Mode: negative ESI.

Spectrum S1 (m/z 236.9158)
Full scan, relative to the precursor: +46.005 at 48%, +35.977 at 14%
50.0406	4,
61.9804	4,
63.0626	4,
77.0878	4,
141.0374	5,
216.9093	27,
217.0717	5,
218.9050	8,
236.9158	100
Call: Neutral losses: H2O to 218.9050, HF to 216.9093. Formula: undetermined. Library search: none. It comes off at 25.2 min. CE 30.

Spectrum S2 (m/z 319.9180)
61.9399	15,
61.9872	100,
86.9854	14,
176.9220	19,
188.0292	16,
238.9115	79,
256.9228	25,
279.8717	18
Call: Likely inorganic or metal-containing ion. It comes off at 25.2 min. CE 30.

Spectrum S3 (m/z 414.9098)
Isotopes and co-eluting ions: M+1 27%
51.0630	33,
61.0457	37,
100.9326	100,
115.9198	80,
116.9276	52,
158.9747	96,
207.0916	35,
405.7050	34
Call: Likely inorganic or metal-containing ion. It comes off at 25.2 min. CE 30.

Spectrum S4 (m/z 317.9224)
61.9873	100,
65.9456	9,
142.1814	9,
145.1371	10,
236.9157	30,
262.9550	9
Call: Likely inorganic or metal-containing ion. It comes off at 25.2 min. CE 30.

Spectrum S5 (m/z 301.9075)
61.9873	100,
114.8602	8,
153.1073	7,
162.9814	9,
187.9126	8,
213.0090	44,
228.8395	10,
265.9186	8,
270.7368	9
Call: Likely inorganic or metal-containing ion. It comes off at 25.2 min. CE 30.

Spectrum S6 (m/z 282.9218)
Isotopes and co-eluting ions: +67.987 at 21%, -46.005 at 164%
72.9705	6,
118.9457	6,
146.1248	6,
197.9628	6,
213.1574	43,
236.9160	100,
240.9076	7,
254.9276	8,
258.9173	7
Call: Likely inorganic or metal-containing ion. It comes off at 25.2 min. CE 30.

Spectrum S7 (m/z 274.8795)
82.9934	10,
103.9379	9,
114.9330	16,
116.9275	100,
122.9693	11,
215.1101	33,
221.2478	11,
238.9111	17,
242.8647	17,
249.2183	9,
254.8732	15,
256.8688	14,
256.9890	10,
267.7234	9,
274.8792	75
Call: Likely inorganic or metal-containing ion. It comes off at 25.2 min. CE 30.

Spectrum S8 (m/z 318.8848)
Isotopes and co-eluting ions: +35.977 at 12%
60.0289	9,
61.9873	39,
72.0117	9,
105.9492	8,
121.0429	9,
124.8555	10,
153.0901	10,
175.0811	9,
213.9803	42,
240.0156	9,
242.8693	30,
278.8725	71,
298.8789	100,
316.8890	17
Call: Likely inorganic or metal-containing ion. It comes off at 25.2 min. CE 30.

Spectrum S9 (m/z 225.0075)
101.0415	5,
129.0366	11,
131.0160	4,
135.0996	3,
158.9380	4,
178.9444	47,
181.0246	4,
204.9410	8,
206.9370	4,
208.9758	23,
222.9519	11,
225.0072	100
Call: Likely inorganic or metal-containing ion. The spectrum may be mixed. It comes off at 25.2 min. CE 30.

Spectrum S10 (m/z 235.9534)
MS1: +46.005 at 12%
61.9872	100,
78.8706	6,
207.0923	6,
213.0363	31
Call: Likely inorganic or metal-containing ion. It comes off at 25.2 min. CE 30.

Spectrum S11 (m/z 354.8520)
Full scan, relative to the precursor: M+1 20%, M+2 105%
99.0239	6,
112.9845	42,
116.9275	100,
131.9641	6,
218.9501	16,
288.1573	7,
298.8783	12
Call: Likely inorganic or metal-containing ion. It comes off at 25.2 min. CE 30.

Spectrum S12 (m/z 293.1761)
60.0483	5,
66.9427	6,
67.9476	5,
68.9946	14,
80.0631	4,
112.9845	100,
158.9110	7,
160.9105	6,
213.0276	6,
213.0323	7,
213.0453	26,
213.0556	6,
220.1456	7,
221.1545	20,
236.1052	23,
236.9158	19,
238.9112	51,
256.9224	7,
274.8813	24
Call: Ion C17H25O4-, likely [M-H]- of C17H26O4; structure open. Some main peaks are unassigned, so the spectrum may be mixed. The spectrum may be mixed. It comes off at 25.2 min. CE 30.

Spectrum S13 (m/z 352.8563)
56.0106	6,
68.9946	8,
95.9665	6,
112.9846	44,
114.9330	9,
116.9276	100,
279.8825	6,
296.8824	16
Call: Likely inorganic or metal-containing ion. It comes off at 25.2 min. CE 30.

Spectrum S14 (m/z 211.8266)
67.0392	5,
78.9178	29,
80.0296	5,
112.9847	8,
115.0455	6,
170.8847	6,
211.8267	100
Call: Likely inorganic or metal-containing ion. It comes off at 25.2 min. CE 30.

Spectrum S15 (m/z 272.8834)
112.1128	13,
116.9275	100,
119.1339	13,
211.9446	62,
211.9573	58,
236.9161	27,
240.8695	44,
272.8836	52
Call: Likely inorganic or metal-containing ion. It comes off at 25.2 min. CE 30.

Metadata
Instrument: Thermo Q Exactive HF-X Orbitrap
Study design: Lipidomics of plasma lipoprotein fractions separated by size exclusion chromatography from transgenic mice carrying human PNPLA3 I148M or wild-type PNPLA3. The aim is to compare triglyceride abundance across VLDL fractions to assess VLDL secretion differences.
Run type: pooled QC
Method: reversed phase C30, polarity switching
Run details: chromatography: Reversed phase; Thermo Accucore C30 (150 x 2.1 mm, 2.6 µm); material: Blood (plasma); sample source: Plasma VLDL Fraction
Study: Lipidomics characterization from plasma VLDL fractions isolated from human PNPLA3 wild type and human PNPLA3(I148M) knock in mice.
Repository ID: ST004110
